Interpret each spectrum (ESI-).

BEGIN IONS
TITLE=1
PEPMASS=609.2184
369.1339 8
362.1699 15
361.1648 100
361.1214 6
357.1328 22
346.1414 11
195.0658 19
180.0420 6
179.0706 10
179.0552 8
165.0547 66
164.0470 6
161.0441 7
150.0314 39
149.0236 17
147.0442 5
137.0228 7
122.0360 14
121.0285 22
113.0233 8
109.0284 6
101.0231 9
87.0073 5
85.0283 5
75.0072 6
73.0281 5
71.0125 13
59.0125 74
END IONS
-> Low-mass fragments fit 150.0314 C6H4N3O2-, 122.0360 C5H4N3O-. Collision energy 27.5.

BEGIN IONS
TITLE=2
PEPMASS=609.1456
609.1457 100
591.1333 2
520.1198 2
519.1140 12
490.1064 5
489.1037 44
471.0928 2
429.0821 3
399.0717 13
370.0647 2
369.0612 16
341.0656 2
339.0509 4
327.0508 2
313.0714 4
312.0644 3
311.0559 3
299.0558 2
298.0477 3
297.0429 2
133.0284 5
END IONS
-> [M-H]- of C27H30O16; probably Luteolin 6-C-glucoside 8-C-arabinoside, O=c1cc(-c2ccc(O)c(O)c2)oc2c(C3OC(CO)C(O)C(O)C3O)c(O)c(C3OC(CO)C(O)C(O)C3O)c(O)c12 or a near isomer. Collision energy 27.5.
Candidates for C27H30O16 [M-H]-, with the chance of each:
Luteolin 6-C-glucoside 8-C-arabinoside, O=c1cc(-c2ccc(O)c(O)c2)oc2c(C3OC(CO)C(O)C(O)C3O)c(O)c(C3OC(CO)C(O)C(O)C3O)c(O)c12 (27%)
other (73%)
Peak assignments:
299.0558: C16H11O6-
311.0559: C17H11O6-
313.0714: C17H13O6-
327.0508: C17H11O7-
339.0509: C18H11O7-
489.1037: C23H21O12-
519.1140: C24H23O13-
609.1457: C27H29O16- precursor

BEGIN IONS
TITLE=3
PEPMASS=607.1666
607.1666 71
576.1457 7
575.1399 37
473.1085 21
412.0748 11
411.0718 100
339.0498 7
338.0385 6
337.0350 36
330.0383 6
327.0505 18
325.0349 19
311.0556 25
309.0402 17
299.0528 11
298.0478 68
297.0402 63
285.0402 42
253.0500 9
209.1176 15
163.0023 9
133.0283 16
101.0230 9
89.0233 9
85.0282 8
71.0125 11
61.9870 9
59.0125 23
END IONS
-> Likely formula C28H32O15 ([M-H]-, ion C28H31O15-). Collision energy 27.5.

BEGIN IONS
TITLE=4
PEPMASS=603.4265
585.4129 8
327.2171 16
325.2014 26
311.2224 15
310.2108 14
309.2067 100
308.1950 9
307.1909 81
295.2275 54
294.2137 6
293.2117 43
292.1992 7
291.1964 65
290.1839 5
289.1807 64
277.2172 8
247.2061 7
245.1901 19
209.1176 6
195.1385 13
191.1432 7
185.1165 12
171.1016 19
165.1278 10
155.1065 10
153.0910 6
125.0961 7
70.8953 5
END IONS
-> Best ion formula, uncertain: C36H59O7-. Collision energy 27.5.

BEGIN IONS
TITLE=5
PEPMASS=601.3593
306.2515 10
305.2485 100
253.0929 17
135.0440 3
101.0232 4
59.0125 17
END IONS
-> Best ion formula, uncertain: C31H53O11-. Collision energy 27.5.
Peak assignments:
253.0929: C9H17O8-
305.2485: C20H33O2-

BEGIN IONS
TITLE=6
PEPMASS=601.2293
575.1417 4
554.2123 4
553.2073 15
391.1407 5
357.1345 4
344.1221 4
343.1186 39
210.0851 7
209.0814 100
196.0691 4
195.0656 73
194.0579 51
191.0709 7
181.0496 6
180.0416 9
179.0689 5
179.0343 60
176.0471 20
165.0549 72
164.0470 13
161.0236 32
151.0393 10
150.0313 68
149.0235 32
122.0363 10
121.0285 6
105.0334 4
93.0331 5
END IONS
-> Low-mass fragments fit 150.0313 C6H4N3O2-, 122.0363 C5H4N3O-. Collision energy 27.5.

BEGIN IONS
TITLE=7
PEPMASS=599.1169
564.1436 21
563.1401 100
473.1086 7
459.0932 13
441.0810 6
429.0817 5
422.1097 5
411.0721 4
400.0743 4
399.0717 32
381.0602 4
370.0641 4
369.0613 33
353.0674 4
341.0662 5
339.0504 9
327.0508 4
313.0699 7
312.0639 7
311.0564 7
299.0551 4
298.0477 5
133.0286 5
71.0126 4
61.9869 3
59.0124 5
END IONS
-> Likely formula C26H28O14 ([M+Cl]-, ion C26H28ClO14-). Collision energy 27.5.

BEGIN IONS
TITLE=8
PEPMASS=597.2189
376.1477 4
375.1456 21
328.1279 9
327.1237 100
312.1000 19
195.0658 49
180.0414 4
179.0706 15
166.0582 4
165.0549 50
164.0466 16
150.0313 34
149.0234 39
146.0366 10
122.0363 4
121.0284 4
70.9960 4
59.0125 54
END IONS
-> Low-mass fragments fit 164.0466 C7H6N3O2-, 150.0313 C6H4N3O2-. Collision energy 27.5.

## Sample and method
Species named by the depositors: Passiflora edulis
Acquired on: Q Exactive
Study: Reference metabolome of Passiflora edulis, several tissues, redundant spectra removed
